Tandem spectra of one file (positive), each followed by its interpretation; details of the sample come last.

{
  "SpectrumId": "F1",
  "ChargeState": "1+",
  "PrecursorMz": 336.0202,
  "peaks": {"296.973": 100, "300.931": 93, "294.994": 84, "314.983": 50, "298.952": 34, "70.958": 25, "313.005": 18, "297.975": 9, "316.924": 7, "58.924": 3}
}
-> Reads as inorganic or metal-containing ion. Estimated probability 0.80. Observed at 4.7 min.

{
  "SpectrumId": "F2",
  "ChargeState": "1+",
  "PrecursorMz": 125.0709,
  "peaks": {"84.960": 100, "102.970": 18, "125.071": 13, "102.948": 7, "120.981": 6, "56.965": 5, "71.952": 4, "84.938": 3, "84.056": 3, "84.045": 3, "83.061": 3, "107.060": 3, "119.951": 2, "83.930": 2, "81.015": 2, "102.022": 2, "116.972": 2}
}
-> Tentative composition C6H9N2O+. The call may need more than this one scan. Much of the strong signal is not assigned to this ion. Observed at 5.6 min.

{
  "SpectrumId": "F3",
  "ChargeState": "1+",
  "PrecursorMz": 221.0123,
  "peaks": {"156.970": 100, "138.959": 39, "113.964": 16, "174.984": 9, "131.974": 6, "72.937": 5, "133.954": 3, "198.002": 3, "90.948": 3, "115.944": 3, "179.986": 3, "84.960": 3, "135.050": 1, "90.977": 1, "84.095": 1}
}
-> Reads as inorganic or metal-containing ion. Estimated probability 0.80. Observed at 4.4 min.

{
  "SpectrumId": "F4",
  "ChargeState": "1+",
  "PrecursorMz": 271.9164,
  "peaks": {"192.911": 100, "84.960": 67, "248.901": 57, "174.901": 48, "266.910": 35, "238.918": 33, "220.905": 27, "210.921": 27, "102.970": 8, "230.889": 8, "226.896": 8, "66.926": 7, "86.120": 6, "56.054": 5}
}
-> Reads as inorganic or metal-containing ion. Estimated probability 0.80. Observed at 4.2 min.

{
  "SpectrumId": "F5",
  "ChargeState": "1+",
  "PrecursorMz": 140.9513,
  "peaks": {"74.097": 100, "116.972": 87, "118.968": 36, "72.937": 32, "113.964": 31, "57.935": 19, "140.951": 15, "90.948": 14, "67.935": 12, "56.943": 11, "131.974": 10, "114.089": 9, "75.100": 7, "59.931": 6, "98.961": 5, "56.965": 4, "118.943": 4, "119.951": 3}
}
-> Reads as inorganic or metal-containing ion. Estimated probability 0.80. Observed at 4.4 min.

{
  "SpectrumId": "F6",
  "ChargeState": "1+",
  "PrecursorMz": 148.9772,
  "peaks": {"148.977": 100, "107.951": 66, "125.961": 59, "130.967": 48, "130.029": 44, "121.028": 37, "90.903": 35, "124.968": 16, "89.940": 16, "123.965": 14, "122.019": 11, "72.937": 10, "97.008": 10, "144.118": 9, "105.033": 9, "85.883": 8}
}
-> Reads as inorganic or metal-containing ion. Estimated probability 0.80. Observed at 4.5 min.

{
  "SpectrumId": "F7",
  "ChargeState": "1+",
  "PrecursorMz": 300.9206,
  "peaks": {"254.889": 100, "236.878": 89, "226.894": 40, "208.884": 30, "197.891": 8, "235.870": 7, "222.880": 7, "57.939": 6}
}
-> Reads as inorganic or metal-containing ion. Estimated probability 0.80. Observed at 4.2 min.

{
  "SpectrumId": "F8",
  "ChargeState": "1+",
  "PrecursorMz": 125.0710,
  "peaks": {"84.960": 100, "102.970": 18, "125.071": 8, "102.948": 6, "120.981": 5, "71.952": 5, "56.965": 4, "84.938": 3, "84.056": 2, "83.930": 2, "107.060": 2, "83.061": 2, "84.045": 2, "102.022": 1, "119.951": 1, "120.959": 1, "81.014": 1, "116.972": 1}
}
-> Tentative composition C6H9N2O+. The call may need more than this one scan. Much of the strong signal is not assigned to this ion. Observed at 4.8 min.

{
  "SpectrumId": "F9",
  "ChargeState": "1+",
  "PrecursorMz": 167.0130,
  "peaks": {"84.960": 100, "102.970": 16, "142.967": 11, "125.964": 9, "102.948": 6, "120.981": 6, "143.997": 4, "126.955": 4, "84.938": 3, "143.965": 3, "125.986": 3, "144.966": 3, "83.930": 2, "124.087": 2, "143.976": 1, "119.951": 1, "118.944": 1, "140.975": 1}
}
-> Reads as inorganic or metal-containing ion. Estimated probability 0.80. Observed at 4.1 min.

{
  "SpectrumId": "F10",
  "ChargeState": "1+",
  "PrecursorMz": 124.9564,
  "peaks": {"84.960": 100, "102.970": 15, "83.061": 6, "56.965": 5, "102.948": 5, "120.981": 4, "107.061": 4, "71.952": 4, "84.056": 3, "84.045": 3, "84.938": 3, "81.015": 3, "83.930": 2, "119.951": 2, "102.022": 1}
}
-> Reads as inorganic or metal-containing ion. Estimated probability 0.80. Observed at 5.0 min.

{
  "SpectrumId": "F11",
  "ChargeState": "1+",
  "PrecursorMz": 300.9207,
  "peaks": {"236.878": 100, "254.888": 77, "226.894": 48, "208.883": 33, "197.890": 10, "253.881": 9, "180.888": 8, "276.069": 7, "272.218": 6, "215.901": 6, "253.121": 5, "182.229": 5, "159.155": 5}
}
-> Reads as inorganic or metal-containing ion. Estimated probability 0.80. Observed at 4.7 min.

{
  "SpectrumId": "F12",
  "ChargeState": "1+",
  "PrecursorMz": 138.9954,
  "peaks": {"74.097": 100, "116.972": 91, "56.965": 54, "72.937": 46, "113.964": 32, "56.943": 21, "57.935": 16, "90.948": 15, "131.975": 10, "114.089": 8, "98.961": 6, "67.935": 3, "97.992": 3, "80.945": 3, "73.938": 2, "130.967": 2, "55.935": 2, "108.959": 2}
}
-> Reads as inorganic or metal-containing ion. Estimated probability 0.80. Observed at 4.6 min.

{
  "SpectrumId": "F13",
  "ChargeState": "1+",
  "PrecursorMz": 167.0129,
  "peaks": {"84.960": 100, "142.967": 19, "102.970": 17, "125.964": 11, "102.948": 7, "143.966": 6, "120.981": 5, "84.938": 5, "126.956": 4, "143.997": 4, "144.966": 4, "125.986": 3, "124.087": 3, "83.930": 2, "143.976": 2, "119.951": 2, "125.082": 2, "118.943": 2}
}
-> Reads as inorganic or metal-containing ion. Estimated probability 0.80. Observed at 5.1 min.

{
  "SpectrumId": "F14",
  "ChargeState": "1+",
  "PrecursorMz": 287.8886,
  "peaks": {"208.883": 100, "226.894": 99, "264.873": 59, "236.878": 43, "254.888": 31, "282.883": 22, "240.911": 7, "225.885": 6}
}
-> Reads as inorganic or metal-containing ion. Estimated probability 0.80. Observed at 5.7 min.

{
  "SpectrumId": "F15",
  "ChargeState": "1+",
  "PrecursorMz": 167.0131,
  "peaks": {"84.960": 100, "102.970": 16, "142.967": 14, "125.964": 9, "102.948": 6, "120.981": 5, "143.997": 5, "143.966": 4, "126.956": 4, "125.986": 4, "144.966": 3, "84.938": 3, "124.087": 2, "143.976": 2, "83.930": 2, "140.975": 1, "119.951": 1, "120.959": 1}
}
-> Reads as inorganic or metal-containing ion. Estimated probability 0.80. Observed at 4.6 min.

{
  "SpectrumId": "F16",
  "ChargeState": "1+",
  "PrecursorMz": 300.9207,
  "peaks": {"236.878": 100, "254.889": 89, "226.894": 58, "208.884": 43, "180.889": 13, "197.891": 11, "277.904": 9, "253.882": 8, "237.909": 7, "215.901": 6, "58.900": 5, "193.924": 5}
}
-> Reads as inorganic or metal-containing ion. Estimated probability 0.80. Observed at 5.5 min.

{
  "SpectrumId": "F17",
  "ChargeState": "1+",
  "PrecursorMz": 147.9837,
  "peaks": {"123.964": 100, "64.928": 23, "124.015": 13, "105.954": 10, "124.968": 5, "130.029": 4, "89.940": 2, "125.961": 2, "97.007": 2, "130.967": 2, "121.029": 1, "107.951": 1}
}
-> Reads as inorganic or metal-containing ion. Estimated probability 0.80. Observed at 5.2 min.

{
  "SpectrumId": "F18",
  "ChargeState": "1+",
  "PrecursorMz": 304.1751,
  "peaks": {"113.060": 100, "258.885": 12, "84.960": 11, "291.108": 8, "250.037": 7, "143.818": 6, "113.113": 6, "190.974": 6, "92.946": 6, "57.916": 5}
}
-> Tentatively C=C(C)C(=O)OCCOCCOCCOC(=O)C(=C)C (C14H22O6, [M+NH4]+). Likely class: Carboxylic acids and derivatives. Estimated probability 0.67. Observed at 4.9 min.
Ranked candidates for C14H22O6 [M+NH4]+: C=C(C)C(=O)OCCOCCOCCOC(=O)C(=C)C, p=0.67; not listed, p=0.33
Fragment ions: 113.060 C6H9O2+

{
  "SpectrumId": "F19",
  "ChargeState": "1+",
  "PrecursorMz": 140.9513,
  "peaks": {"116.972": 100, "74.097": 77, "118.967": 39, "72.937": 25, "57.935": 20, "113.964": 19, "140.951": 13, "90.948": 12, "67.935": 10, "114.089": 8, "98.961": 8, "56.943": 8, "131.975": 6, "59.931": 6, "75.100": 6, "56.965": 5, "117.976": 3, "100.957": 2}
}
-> Reads as inorganic or metal-containing ion. Estimated probability 0.80. Observed at 5.0 min.

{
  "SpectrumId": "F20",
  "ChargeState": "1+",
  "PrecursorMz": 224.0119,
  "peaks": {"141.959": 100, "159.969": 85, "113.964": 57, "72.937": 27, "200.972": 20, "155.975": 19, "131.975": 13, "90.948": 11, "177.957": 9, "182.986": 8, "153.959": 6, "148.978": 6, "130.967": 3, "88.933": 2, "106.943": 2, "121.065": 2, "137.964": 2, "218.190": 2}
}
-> Reads as inorganic or metal-containing ion. Estimated probability 0.80. Observed at 4.2 min.

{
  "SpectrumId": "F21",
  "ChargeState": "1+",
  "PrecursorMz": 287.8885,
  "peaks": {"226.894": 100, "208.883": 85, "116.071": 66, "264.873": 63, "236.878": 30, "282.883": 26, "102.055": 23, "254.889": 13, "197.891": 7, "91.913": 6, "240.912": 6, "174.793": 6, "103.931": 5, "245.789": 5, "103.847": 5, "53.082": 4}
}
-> Reads as inorganic or metal-containing ion. Estimated probability 0.80. Observed at 5.2 min.

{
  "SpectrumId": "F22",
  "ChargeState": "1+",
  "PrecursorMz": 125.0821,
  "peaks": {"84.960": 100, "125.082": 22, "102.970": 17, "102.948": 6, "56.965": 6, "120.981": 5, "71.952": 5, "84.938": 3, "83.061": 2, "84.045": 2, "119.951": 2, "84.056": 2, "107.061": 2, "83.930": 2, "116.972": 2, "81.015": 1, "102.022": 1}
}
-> Reads as inorganic or metal-containing ion. Estimated probability 0.80. Observed at 4.8 min.

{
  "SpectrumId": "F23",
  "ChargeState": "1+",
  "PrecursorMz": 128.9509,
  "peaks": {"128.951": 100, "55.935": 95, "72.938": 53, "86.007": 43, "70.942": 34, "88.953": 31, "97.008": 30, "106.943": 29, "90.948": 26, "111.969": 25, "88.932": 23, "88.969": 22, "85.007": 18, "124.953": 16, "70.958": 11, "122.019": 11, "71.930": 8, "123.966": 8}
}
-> Reads as inorganic or metal-containing ion. Estimated probability 0.80. Observed at 4.2 min.

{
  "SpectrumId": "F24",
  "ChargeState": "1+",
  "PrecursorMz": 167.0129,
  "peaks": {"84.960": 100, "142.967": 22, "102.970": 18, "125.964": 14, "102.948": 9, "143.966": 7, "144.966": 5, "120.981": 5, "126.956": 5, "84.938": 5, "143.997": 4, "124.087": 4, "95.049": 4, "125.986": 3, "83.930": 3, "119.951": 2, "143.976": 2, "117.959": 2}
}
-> Reads as inorganic or metal-containing ion. Estimated probability 0.80. Observed at 5.6 min.

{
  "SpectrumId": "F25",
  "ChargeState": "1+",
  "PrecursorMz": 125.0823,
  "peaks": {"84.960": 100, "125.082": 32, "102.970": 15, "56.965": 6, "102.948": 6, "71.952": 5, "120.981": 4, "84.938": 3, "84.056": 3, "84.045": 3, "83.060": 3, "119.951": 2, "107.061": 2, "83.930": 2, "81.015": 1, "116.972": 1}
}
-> Reads as inorganic or metal-containing ion. Estimated probability 0.80. Observed at 5.4 min.

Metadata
MS platform: Q Exactive
Run type: standard
Material: Sigma chemical standard mixture
Method: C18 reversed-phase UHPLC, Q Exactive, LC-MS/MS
Dataset: ONR - Primary - Standards
Tags: metabolomics, ONR, SEED, Standards
